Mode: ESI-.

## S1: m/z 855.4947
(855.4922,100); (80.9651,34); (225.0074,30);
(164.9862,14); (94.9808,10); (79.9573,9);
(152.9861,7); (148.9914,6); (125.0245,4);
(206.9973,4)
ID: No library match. No confident formula. Fragments with one fitting formula: 125.0245 C6H5O3-. CE 27.5.

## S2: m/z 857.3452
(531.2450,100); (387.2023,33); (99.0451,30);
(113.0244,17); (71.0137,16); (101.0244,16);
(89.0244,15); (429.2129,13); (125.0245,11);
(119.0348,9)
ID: Best ion formula, uncertain: C40H57O20-. Estimated probability 0.84. CE 27.5.
Assigned peaks: 71.0137 C3H3O2-; 89.0244 C3H5O3-; 99.0451 C5H7O2-; 101.0244 C4H5O3-; 113.0244 C5H5O3-; 119.0348 C4H7O4-; 125.0245 C6H5O3-; 387.2023 C19H31O8-; 429.2129 C21H33O9-; 531.2450 C25H39O12-

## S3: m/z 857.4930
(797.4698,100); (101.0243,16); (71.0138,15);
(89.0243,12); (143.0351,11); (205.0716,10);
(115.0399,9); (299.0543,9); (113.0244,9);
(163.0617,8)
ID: Best ion formula, uncertain: C44H73O16-. Estimated probability 0.63. CE 27.5.
Assigned peaks: 71.0138 C3H3O2-; 89.0243 C3H5O3-; 101.0243 C4H5O3-; 113.0244 C5H5O3-; 115.0399 C5H7O3-; 143.0351 C6H7O4-; 163.0617 C6H11O5-; 205.0716 C8H13O6-; 797.4698 C42H69O14- loss of C2H4O2

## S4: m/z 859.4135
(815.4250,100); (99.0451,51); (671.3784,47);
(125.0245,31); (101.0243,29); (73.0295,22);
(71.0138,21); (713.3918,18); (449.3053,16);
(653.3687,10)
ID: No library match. No confident formula. Mass differences fit CO2 to 815.4250. Fragments with one fitting formula: 125.0245 C6H5O3-, 101.0243 C4H5O3-, 99.0451 C5H7O2-, 73.0295 C3H5O2-, 71.0138 C3H3O2-. CE 27.5.

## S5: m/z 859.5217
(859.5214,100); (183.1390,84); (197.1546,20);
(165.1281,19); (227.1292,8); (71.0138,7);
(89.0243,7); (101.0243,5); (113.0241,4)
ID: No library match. No confident formula. Fragments with one fitting formula: 101.0243 C4H5O3-, 89.0243 C3H5O3-, 71.0138 C3H3O2-. CE 27.5.

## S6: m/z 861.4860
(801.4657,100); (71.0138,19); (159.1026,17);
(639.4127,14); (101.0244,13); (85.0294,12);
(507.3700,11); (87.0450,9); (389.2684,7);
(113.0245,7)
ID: Best ion formula, uncertain: C43H73O17-. Estimated probability 0.67. CE 27.5.
Assigned peaks: 71.0138 C3H3O2-; 85.0294 C4H5O2-; 87.0450 C4H7O2-; 101.0244 C4H5O3-; 113.0245 C5H5O3-; 159.1026 C8H15O3-; 507.3700 C30H51O6-; 639.4127 C35H59O10-; 801.4657 C41H69O15- loss of C2H4O2
Candidates for C42H72O15 [M+HCOO]-, with the chance of each: 0.17 Hosenkoside E, CC(CO)C1CCC2(CCC3(C)C(CCC4C5(C)CCC(OC6OC(CO)C(O)C(O)C6OC6OC(CO)C(O)C(O)C6O)C(C)(CO)C5CCC43C)C2O)CO1; 0.83 something else

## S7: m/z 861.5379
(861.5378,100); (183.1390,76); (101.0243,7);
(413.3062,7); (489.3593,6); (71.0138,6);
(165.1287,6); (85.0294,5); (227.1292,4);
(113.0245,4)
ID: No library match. No confident formula. Fragments with one fitting formula: 165.1287 C11H17O-, 113.0245 C5H5O3-, 101.0243 C4H5O3-, 85.0294 C4H5O2-, 71.0138 C3H3O2-. CE 27.5.

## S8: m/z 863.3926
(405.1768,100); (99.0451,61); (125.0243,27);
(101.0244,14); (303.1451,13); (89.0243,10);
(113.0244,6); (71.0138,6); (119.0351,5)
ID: Best ion formula, uncertain: C40H63O20-. Estimated probability 0.81. CE 27.5.
Assigned peaks: 71.0138 C3H3O2-; 89.0243 C3H5O3-; 99.0451 C5H7O2-; 101.0244 C4H5O3-; 113.0244 C5H5O3-; 119.0351 C4H7O4-; 125.0243 C6H5O3-; 303.1451 C14H23O7-; 405.1768 C18H29O10-

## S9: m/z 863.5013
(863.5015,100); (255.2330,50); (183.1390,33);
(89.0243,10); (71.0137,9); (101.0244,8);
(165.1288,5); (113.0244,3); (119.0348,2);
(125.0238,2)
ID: Ion C43H75O17-, likely [M-H]- of C43H76O17; structure open. Estimated probability 0.74. CE 27.5.
Assigned peaks: 71.0137 C3H3O2-; 89.0243 C3H5O3-; 101.0244 C4H5O3-; 113.0244 C5H5O3-; 119.0348 C4H7O4-; 125.0238 C6H5O3-; 165.1288 C11H17O-; 183.1390 C11H19O2-; 255.2330 C16H31O2-; 863.5015 C43H75O17- precursor

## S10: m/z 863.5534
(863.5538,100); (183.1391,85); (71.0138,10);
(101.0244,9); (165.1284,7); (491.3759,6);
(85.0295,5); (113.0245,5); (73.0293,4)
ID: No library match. No confident formula. Fragments with one fitting formula: 165.1284 C11H17O-, 113.0245 C5H5O3-, 101.0244 C4H5O3-, 85.0295 C4H5O2-, 71.0138 C3H3O2-. CE 27.5.

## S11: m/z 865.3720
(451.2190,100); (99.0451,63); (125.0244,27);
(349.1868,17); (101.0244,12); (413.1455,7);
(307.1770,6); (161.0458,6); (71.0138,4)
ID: Best ion formula, uncertain: C39H61O21-. Estimated probability 0.51. CE 27.5.
Assigned peaks: 71.0138 C3H3O2-; 99.0451 C5H7O2-; 101.0244 C4H5O3-; 125.0244 C6H5O3-; 161.0458 C6H9O5-; 307.1770 C14H27O7-; 349.1868 C16H29O8-; 413.1455 C19H25O10-; 451.2190 C20H35O11-

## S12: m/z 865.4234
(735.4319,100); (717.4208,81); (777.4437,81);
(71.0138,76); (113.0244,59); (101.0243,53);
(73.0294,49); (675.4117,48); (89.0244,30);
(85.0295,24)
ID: Ion C44H65O17-, likely [M-H]- of C44H66O17; structure open. Estimated probability 0.75. CE 27.5.
Assigned peaks: 71.0138 C3H3O2-; 73.0294 C3H5O2-; 85.0295 C4H5O2-; 89.0244 C3H5O3-; 101.0243 C4H5O3-; 113.0244 C5H5O3-; 675.4117 C38H59O10-; 717.4208 C40H61O11-; 735.4319 C40H63O12-; 777.4437 C42H65O13- loss of C2O4

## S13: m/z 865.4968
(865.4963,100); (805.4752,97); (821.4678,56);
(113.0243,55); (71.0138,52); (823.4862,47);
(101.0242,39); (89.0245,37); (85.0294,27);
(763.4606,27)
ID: Best ion formula, uncertain: C46H73O15-. Estimated probability 0.84. CE 27.5.
Assigned peaks: 71.0138 C3H3O2-; 85.0294 C4H5O2-; 89.0245 C3H5O3-; 101.0242 C4H5O3-; 113.0243 C5H5O3-; 805.4752 C44H69O13- loss of C2H4O2; 821.4678 C44H69O14- loss of C2H4O; 823.4862 C44H71O14- loss of C2H2O; 865.4963 C46H73O15- precursor

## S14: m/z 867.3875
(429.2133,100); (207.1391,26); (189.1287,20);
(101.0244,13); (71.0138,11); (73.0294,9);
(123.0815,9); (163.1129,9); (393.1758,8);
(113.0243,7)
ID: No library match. No confident formula. Fragments with one fitting formula: 163.1129 C11H15O-, 123.0815 C8H11O-, 113.0243 C5H5O3-, 101.0244 C4H5O3-, 73.0294 C3H5O2-, 71.0138 C3H3O2-. CE 27.5.

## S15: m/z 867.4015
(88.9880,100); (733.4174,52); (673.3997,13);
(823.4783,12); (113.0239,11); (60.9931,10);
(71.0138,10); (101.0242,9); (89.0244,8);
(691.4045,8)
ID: Best ion formula, uncertain: C43H63O18-. Estimated probability 0.73. CE 27.5.
Assigned peaks: 60.9931 CHO3-; 71.0138 C3H3O2-; 88.9880 C2HO4-; 89.0244 C3H5O3-; 101.0242 C4H5O3-; 113.0239 C5H5O3-; 733.4174 C40H61O12-
Candidates for C42H62O16 [M+HCOO]-, with the chance of each: 0.17 COC1CC(OC2C(C)OC(OC3C(C)OC(OC4CCC5(C)C(=CCC6C(=O)OC7COC8(C)OC(=O)C(=CCC65)C78)C4)C(O)C3OC)CC2OC)OC(C)C1O; 0.83 something else

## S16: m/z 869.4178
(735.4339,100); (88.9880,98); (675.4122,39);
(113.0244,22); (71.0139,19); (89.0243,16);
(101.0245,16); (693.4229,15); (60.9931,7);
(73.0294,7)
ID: Best ion formula, uncertain: C43H65O18-. Estimated probability 0.81. CE 27.5.
Assigned peaks: 60.9931 CHO3-; 71.0139 C3H3O2-; 73.0294 C3H5O2-; 88.9880 C2HO4-; 89.0243 C3H5O3-; 101.0245 C4H5O3-; 113.0244 C5H5O3-; 675.4122 C38H59O10-; 693.4229 C38H61O11-; 735.4339 C40H63O12-

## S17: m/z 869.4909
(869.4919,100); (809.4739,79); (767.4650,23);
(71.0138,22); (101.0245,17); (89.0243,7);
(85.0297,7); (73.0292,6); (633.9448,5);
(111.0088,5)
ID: Best ion formula, uncertain: C45H73O16-. CE 27.5.

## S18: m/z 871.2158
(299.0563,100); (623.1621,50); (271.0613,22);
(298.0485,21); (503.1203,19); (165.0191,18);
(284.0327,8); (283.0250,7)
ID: Best ion formula, uncertain: C37H43O24-. Estimated probability 0.84. CE 27.5.
Assigned peaks: 165.0191 C8H5O4-; 271.0613 C15H11O5-; 298.0485 C16H10O6-•; 299.0563 C16H11O6-; 503.1203 C24H23O12-; 623.1621 C28H31O16-

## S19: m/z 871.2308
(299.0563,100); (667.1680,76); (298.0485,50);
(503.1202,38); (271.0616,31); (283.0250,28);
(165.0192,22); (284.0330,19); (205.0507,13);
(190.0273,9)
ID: Ion C41H43O21-, likely [M-H]- of C41H44O21; structure open. Class: Flavonoids. Estimated probability 0.79. CE 27.5.
Assigned peaks: 165.0192 C8H5O4-; 205.0507 C11H9O4-; 271.0616 C15H11O5-; 284.0330 C15H8O6-•; 298.0485 C16H10O6-•; 299.0563 C16H11O6-; 503.1202 C24H23O12-; 667.1680 C33H31O15-

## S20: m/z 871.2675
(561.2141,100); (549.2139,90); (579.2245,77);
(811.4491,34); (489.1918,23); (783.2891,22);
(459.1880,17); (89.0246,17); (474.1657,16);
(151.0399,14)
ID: Best ion formula, uncertain: C42H47O20-. Estimated probability 0.60. CE 27.5.
Assigned peaks: 89.0246 C3H5O3-; 151.0399 C8H7O3-; 459.1880 C21H31O11-; 489.1918 C29H29O7-; 549.2139 C31H33O9-; 561.2141 C32H33O9-; 579.2245 C32H35O10-; 783.2891 C40H47O16- loss of C2O4

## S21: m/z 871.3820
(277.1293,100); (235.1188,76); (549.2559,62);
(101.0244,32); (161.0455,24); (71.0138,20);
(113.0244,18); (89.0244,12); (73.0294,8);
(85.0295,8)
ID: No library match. No confident formula. Fragments with one fitting formula: 113.0244 C5H5O3-, 101.0244 C4H5O3-, 89.0244 C3H5O3-, 85.0295 C4H5O2-, 73.0294 C3H5O2-, 71.0138 C3H3O2-. Possible markers: 113.0244 (hexuronic acid or hexose fragment). CE 27.5.

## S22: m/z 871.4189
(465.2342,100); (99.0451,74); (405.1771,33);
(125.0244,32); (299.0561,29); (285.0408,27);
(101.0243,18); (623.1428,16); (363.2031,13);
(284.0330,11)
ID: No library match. No confident formula. Fragments with one fitting formula: 125.0244 C6H5O3-, 101.0243 C4H5O3-, 99.0451 C5H7O2-. CE 27.5.

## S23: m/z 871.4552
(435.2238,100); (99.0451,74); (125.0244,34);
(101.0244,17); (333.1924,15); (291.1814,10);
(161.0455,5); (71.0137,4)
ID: The ion at 435.2238 would be the monomer if this is a proton-bound dimer. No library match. No confident formula. Fragments with one fitting formula: 125.0244 C6H5O3-, 101.0244 C4H5O3-, 99.0451 C5H7O2-. CE 27.5.

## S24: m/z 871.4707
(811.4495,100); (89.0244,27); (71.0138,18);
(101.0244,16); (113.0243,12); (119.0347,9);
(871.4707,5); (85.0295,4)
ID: Ion C44H71O17-, likely [M+CH3COO]- of C42H68O15; structure open. Estimated probability 0.85. CE 27.5.
Assigned peaks: 71.0138 C3H3O2-; 85.0295 C4H5O2-; 89.0244 C3H5O3-; 101.0244 C4H5O3-; 113.0243 C5H5O3-; 119.0347 C4H7O4-; 811.4495 C42H67O15- loss of C2H4O2; 871.4707 C44H71O17- precursor

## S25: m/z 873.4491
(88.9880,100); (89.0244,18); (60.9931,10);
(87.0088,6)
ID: Best ion formula, uncertain: C43H69O18-. Estimated probability 0.86. CE 27.5.
Assigned peaks: 60.9931 CHO3-; 87.0088 C3H3O3-; 88.9880 C2HO4-; 89.0244 C3H5O3-

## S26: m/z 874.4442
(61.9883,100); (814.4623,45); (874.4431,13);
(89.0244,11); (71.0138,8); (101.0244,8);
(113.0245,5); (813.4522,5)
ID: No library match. No confident formula. Fragments with one fitting formula: 113.0245 C5H5O3-, 101.0244 C4H5O3-, 89.0244 C3H5O3-, 71.0138 C3H3O2-. CE 27.5.

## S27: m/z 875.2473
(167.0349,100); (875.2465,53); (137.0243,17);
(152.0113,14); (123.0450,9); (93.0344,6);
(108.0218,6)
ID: Ion C37H47O24-, likely [M-H]- of C37H48O24; structure open. Class: Tannins. Estimated probability 0.86. CE 27.5.
Assigned peaks: 93.0344 C6H5O-; 123.0450 C7H7O2-; 137.0243 C7H5O3-; 152.0113 C7H4O4-•; 167.0349 C8H7O4-; 875.2465 C37H47O24- precursor

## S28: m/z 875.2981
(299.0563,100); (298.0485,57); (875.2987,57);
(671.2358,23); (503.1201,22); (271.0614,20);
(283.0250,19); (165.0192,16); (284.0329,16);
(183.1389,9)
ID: Best ion formula, uncertain: C42H51O20-. Estimated probability 0.90. CE 27.5.
Assigned peaks: 165.0192 C8H5O4-; 183.1389 C11H19O2-; 271.0614 C15H11O5-; 284.0329 C15H8O6-•; 298.0485 C16H10O6-•; 299.0563 C16H11O6-; 503.1201 C24H23O12-; 671.2358 C34H39O14-; 875.2987 C42H51O20- precursor

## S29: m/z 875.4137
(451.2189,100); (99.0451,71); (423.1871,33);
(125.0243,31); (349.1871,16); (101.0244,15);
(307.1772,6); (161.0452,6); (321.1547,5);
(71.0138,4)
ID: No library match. No confident formula. Fragments with one fitting formula: 125.0243 C6H5O3-, 101.0244 C4H5O3-, 99.0451 C5H7O2-. CE 27.5.

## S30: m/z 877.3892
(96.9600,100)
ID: Best ion formula, uncertain: C41H65O18S-. Estimated probability 0.51. CE 27.5.
Assigned peaks: 96.9600 HO4S-

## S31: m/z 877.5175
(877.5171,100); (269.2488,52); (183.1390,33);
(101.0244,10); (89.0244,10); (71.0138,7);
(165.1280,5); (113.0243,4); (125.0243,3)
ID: Best ion formula, uncertain: C44H77O17-. Estimated probability 0.51. CE 27.5.
Assigned peaks: 71.0138 C3H3O2-; 89.0244 C3H5O3-; 101.0244 C4H5O3-; 113.0243 C5H5O3-; 125.0243 C6H5O3-; 165.1280 C11H17O-; 183.1390 C11H19O2-; 269.2488 C17H33O2-; 877.5171 C44H77O17- precursor

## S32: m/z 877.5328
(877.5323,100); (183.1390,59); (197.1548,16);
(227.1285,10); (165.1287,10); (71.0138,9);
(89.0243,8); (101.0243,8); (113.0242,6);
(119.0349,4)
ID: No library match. No confident formula. Fragments with one fitting formula: 165.1287 C11H17O-, 113.0242 C5H5O3-, 101.0243 C4H5O3-, 89.0243 C3H5O3-, 71.0138 C3H3O2-. CE 27.5.

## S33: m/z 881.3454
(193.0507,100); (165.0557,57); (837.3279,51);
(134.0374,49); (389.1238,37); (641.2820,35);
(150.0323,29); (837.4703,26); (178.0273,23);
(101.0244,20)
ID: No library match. No confident formula. Fragments with one fitting formula: 101.0244 C4H5O3-. CE 27.5.

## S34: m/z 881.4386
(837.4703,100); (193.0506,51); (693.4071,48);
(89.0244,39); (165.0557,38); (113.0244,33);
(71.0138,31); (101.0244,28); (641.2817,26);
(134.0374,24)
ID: Best ion formula, uncertain: C41H69O20-. Estimated probability 0.58. CE 27.5.
Assigned peaks: 71.0138 C3H3O2-; 89.0244 C3H5O3-; 101.0244 C4H5O3-; 113.0244 C5H5O3-; 134.0374 C8H6O2-•; 165.0557 C9H9O3-; 193.0506 C10H9O4-; 693.4071 C34H61O14-

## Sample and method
Organism listed for the study: Astragalus membranaceus
Mass spectrometer: Q Exactive
Dataset: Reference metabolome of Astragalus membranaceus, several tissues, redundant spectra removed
